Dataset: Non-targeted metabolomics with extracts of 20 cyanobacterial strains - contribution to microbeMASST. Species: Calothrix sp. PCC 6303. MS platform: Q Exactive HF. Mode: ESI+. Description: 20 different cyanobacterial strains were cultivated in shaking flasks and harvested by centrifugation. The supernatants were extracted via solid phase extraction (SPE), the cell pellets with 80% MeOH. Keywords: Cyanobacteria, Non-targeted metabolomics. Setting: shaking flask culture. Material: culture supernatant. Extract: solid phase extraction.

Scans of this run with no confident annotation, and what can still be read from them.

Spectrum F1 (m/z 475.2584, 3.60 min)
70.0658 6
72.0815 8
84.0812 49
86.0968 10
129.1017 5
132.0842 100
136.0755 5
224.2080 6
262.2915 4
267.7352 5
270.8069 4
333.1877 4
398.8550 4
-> Small ions: 86.0968 C5H12N+, 84.0812 C5H10N+. Commonly read as 84.0812 (lysine or pipecolate immonium), though other structures fit.

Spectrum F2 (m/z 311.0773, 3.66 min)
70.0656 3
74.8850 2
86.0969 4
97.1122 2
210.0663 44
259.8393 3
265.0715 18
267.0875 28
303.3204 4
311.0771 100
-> C15H11N4O4+; most likely C15H10N4O4 as [M+H]+. No structure assigned.
Annotated peaks: 311.0771: C15H11N4O4+ precursor; 267.0875: C14H11N4O2+ loss of CO2; 210.0663: C12H8N3O+ loss of C3H3NO3

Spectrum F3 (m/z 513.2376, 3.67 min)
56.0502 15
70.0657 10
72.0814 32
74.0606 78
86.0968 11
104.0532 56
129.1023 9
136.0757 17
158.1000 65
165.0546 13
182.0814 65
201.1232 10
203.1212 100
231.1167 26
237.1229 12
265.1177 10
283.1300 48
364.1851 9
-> C23H37N4O7S+; most likely C23H36N4O7S as [M+H]+. No structure assigned.
Candidates for C23H36N4O7S [M+H]+, with the chance of each: CSCCC(N)C(=O)NC(C(=O)NC(C(=O)NC(Cc1ccc(O)cc1)C(=O)O)C(C)O)C(C)C (in silico), p=0.11; CSCCC(NC(=O)C(N)C(C)C)C(=O)NC(C(=O)NC(Cc1ccc(O)cc1)C(=O)O)C(C)O (in silico), p=0.04; something else, p=0.85
Annotated peaks: 364.1851: C22H26N3S+ loss of CH11NO7; 283.1300: C13H19N2O5+; 237.1229: C12H17N2O3+; 203.1212: C9H19N2OS+; 201.1232: C9H17N2O3+; 182.0814: C9H12NO3+; 165.0546: C9H9O3+; 158.1000: C8H16NS+; 136.0757: C8H10NO+; 129.1023: C6H13N2O+; 104.0532: C4H10NS+; 86.0968: C5H12N+; 74.0606: C3H8NO+; 72.0814: C4H10N+; 70.0657: C4H8N+; 56.0502: C3H6N+

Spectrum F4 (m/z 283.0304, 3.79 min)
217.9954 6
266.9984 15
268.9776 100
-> Likely inorganic or metal-containing ion.

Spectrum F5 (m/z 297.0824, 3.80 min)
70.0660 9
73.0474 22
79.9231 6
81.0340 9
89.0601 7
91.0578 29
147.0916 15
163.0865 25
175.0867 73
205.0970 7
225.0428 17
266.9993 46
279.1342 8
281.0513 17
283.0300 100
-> Probably not a sample metabolite as such: iron adduct ion, FeC10H25O4S+.

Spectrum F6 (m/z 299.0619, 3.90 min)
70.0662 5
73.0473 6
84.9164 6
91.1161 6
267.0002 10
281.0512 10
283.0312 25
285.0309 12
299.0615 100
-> Likely metal adduct ion.

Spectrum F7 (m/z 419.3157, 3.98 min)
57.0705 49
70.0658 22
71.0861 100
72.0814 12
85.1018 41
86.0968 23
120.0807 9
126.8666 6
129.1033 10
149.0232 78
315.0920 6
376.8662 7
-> Small ions: 149.0232 C8H5O3+, 120.0807 C8H10N+, 86.0968 C5H12N+, 85.1018 C6H13+, 71.0861 C5H11+. Commonly read as 149.0232 (phthalate), 86.0968 (leucine or isoleucine immonium), though other structures fit.

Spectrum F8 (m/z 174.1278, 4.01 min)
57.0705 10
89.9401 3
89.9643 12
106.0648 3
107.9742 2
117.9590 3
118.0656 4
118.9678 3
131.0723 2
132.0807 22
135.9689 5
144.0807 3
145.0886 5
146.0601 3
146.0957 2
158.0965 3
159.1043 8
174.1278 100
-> [M+H]+ of C12H15N; best candidate, uncertain: 2,2,4-Trimethyl-1,2-dihydroquinoline, CC1=CC(C)(C)Nc2ccccc21.
Candidates for C12H15N [M+H]+, with the chance of each: 2,2,4-Trimethyl-1,2-dihydroquinoline, CC1=CC(C)(C)Nc2ccccc21, p=0.60; 3-tert-butyl-1H-indole, CC(C)(C)c1c[nH]c2ccccc12, p=0.06; 2-tert-butyl-3H-indole, CC(C)(C)C1=Nc2ccccc2C1, p=0.04; something else, p=0.30
Annotated peaks: 174.1278: C12H16N+ precursor; 159.1043: C11H13N+•; 158.0965: C11H12N+ loss of CH4; 145.0886: C10H11N+•; 144.0807: C10H10N+ loss of C2H6; 132.0807: C9H10N+ loss of C3H6; 131.0723: C9H9N+•; 118.0656: C8H8N+ loss of C4H8; 106.0648: C7H8N+ loss of C5H8; 57.0705: C4H9+ loss of C8H7N

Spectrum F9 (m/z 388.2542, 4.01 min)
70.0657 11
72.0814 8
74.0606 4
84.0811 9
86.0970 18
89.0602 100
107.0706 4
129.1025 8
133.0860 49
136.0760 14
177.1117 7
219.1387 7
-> Likely Octaethylene glycol, OCCOCCOCCOCCOCCOCCOCCOCCO (C16H34O9, [M+NH4]+). Likely class: Organooxygen compounds.
Candidates for C16H34O9 [M+NH4]+, with the chance of each: Octaethylene glycol, OCCOCCOCCOCCOCCOCCOCCOCCO, p=0.87; something else, p=0.13
Annotated peaks: 177.1117: C8H17O4+ (*CCOCCOCCOCCO); 133.0860: C6H13O3+ (*CCOCCOCCO); 107.0706: C4H11O3+ (*OCCOCCO); 89.0602: C4H9O2+ (*CCOCCO)

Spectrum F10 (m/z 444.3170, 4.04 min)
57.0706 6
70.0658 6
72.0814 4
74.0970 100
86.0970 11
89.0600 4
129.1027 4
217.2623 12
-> Small ions: 86.0970 C5H12N+, 74.0970 C4H12N+.

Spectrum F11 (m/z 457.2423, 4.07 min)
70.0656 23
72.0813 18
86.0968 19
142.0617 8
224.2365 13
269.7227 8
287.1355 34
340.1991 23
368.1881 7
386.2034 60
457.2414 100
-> C22H34N4NaO5+; most likely C22H34N4O5 as [M+Na]+. No structure assigned. Likely class: Polypeptides. Another ion of the same compound would help confirm this.
Annotated peaks: 457.2414: C22H34N4NaO5+ precursor; 340.1991: C17H28N2O5+•; 287.1355: C11H19N4O5+ loss of C11H15Na; 142.0617: C5H8N3O2+; 86.0968: C5H12N+; 72.0813: C4H10N+; 70.0656: C4H8N+

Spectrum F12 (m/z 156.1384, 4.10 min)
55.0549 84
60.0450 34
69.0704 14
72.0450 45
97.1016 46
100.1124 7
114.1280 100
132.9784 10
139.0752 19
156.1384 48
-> C9H18NO+; most likely C9H17NO as [M+H]+. No structure assigned.
Candidates, with the chance of each: C=CCCCCCNC(C)=O as [M+H]+ (in silico), p=0.19; N-(7-hydroxyheptyl)acetamide, CC(=O)NCCCCCCCO as [M+H-H2O]+, p=0.07; something else, p=0.74
Annotated peaks: 156.1384: C9H18NO+ precursor; 114.1280: C7H16N+ loss of C2H2O; 100.1124: C6H14N+ loss of C3H4O; 97.1016: C7H13+ loss of C2H5NO; 72.0450: C3H6NO+ loss of C6H12; 69.0704: C5H9+ loss of C4H9NO; 60.0450: C2H6NO+ loss of C7H12; 55.0549: C4H7+ loss of C5H11NO

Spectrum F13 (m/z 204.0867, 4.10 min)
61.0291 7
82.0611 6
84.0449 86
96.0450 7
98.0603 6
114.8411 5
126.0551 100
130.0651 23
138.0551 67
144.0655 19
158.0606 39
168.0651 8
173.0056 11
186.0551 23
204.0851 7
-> [M+H-H2O]+ of C8H15NO6; probably N-acetylglucosamine, CC(=O)NC1C(O)OC(CO)C(O)C1O or a near isomer. Likely class: Organooxygen compounds.
Candidates for C8H15NO6 [M+H-H2O]+, with the chance of each: N-acetylglucosamine, CC(=O)NC1C(O)OC(CO)C(O)C1O, p=0.44; N-Acetyl-D-Mannosamine, CC(=O)NC(C=O)C(O)C(O)C(O)CO, p=0.05; something else, p=0.51
Annotated peaks: 204.0851: C8H14NO5+ precursor; 168.0651: C8H10NO3+ loss of 2 H2O; 144.0655: C6H10NO3+ loss of C2H4O2; 138.0551: C7H8NO2+ loss of CH6O3; 126.0551: C6H8NO2+ loss of C2H6O3; 98.0603: C5H8NO+ loss of C3H6O4; 96.0450: C5H6NO+ loss of C3H8O4; 84.0449: C4H6NO+ loss of C4H8O4; 61.0291: C2H5O2+ loss of C6H9NO3

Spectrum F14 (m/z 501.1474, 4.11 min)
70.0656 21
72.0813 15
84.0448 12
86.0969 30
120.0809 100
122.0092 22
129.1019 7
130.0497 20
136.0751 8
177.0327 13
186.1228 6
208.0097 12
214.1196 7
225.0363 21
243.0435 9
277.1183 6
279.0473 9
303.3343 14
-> C20H29N4O7S2+; most likely C20H28N4O7S2 as [M+H]+. No structure assigned.
Candidates for C20H28N4O7S2 [M+H]+, with the chance of each: CSSCC(NC(=O)CCC(NC(=O)C(N)Cc1ccccc1)C(=O)O)C(=O)NCC(=O)O (in silico), p=0.13; something else, p=0.87
Annotated peaks: 277.1183: C14H17N2O4+; 225.0363: C6H13N2O3S2+; 214.1196: C9H16N3O3+; 208.0097: C6H10NO3S2+; 177.0327: C5H9N2O3S+; 136.0751: C8H10NO+; 130.0497: C5H8NO3+; 129.1019: C6H13N2O+; 120.0809: C8H10N+; 86.0969: C5H12N+; 84.0448: C4H6NO+; 72.0813: C4H10N+; 70.0656: C4H8N+

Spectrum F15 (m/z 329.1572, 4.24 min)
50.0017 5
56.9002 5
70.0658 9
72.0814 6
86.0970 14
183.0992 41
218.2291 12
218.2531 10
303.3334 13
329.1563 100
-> Precursor loses C6H10O4 to 183.0992. Small ions: 86.0970 C5H12N+, 72.0814 C4H10N+. Commonly read as 86.0970 (leucine or isoleucine immonium), though other structures fit.
